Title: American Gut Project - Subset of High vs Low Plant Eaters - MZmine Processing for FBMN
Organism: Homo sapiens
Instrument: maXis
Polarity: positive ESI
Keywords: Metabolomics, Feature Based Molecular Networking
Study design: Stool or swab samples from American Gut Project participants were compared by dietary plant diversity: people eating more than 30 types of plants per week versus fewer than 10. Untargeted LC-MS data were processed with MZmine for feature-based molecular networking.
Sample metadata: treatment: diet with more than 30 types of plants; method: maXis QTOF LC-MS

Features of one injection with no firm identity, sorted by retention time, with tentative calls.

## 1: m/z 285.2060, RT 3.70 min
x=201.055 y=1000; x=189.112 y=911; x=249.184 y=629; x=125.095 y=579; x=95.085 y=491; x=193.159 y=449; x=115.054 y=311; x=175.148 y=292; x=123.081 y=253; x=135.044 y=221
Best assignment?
The ion is C16H29O4+.
Peaks:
95.085: C7H11+
115.054: C9H7+
123.081: C8H11O+
125.095: C8H13O+
135.044: C8H7O2+
175.148: C13H19+
189.112: C9H17O4+ (loss of C7H12)
193.159: C13H21O+ (loss of C3H8O3)
249.184: C16H25O2+ (loss of 2 H2O)

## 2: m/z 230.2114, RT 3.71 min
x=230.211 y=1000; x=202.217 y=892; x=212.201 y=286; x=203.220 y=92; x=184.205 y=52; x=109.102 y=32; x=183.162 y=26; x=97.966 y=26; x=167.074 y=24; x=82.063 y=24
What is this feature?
Likely formula C13H27NO2 ([M+H]+, ion C13H28NO2+).

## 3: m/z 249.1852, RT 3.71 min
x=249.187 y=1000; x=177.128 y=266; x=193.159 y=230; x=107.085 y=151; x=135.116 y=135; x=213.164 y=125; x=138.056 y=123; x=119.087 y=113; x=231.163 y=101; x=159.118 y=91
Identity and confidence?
Neutral losses: 2 H2O to 213.164. Low-mass fragments fit 135.116 C10H15+, 107.085 C8H11+. Formula: undetermined. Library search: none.

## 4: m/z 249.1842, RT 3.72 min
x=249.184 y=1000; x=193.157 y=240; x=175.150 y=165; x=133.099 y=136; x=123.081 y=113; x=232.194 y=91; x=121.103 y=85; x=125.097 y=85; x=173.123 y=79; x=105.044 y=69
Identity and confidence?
Best ion formula, uncertain: C16H25O2+. This scan alone may not settle the call.

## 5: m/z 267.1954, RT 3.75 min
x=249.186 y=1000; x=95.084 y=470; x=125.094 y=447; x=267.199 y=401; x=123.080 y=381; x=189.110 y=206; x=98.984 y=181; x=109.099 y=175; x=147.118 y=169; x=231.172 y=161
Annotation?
Best ion formula, uncertain: C16H27O3+.

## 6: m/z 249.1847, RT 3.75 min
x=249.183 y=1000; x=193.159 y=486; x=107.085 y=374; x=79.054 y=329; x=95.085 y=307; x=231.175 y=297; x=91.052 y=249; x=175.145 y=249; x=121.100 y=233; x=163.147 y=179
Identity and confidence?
Low-mass fragments fit 163.147 C12H19+, 107.085 C8H11+, 95.085 C7H11+, 79.054 C6H7+. Formula: undetermined. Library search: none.

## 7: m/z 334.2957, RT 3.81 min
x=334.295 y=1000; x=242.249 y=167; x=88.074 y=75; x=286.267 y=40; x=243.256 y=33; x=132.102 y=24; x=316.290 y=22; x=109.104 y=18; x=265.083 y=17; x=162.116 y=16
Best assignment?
Best ion formula, uncertain: C18H40NO4+. This spectrum alone may not be enough to confirm it.

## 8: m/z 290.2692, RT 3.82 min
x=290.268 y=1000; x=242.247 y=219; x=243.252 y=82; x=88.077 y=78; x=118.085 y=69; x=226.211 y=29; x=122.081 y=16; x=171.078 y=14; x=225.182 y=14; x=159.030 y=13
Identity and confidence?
The ion is C16H36NO3+. This scan alone may not settle the call.
Peaks:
118.085: C5H12NO2+
122.081: C4H12NO3+
242.247: C15H32NO+ (loss of CH4O2)
290.268: precursor
Ranked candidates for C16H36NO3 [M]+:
dodecyl-hydroxy-bis(2-hydroxyethyl)azanium, CCCCCCCCCCCC[N+](O)(CCO)CCO: 0.30
something else: 0.70

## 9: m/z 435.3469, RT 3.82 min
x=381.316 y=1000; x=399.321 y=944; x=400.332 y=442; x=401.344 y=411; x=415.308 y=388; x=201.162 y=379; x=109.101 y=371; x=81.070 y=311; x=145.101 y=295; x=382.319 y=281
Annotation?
The ion is C27H47O4+.

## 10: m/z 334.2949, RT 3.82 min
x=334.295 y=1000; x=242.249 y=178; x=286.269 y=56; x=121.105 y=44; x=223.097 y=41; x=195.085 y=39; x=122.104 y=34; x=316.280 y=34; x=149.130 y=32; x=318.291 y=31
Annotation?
Best ion formula, uncertain: C18H40NO4+. This scan alone may not settle the call.

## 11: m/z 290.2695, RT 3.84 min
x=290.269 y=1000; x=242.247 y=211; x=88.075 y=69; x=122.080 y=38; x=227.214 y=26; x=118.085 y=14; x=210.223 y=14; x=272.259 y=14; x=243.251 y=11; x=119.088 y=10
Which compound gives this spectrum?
The ion is C16H36NO3+. This scan alone may not settle the call.
Peaks:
88.075: C4H10NO+
118.085: C5H12NO2+
242.247: C15H32NO+ (loss of CH4O2)
290.269: precursor
Ranked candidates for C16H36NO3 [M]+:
dodecyl-hydroxy-bis(2-hydroxyethyl)azanium, CCCCCCCCCCCC[N+](O)(CCO)CCO: 0.30
something else: 0.70

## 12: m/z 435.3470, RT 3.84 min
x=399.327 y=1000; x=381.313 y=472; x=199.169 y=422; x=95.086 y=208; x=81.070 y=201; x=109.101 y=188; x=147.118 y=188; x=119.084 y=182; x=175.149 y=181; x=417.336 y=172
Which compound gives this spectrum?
The ion is C27H47O4+.

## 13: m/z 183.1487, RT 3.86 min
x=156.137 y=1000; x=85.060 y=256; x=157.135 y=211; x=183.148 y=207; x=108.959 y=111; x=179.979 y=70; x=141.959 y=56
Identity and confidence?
The ion is C10H19N2O+. This scan alone may not settle the call. Some main peaks are unassigned, so the spectrum may be mixed.

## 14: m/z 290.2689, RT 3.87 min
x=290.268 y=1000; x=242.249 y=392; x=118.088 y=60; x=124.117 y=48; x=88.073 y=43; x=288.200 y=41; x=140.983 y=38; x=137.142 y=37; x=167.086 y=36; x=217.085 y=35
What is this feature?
The ion is C16H36NO3+. This scan alone may not settle the call.

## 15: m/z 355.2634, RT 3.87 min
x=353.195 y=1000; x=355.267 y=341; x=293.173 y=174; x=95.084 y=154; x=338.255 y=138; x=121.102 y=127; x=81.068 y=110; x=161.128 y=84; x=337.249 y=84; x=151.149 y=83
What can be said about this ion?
The ion is C24H35O2+. This scan alone may not settle the call. Some main peaks are unassigned, so the spectrum may be mixed.
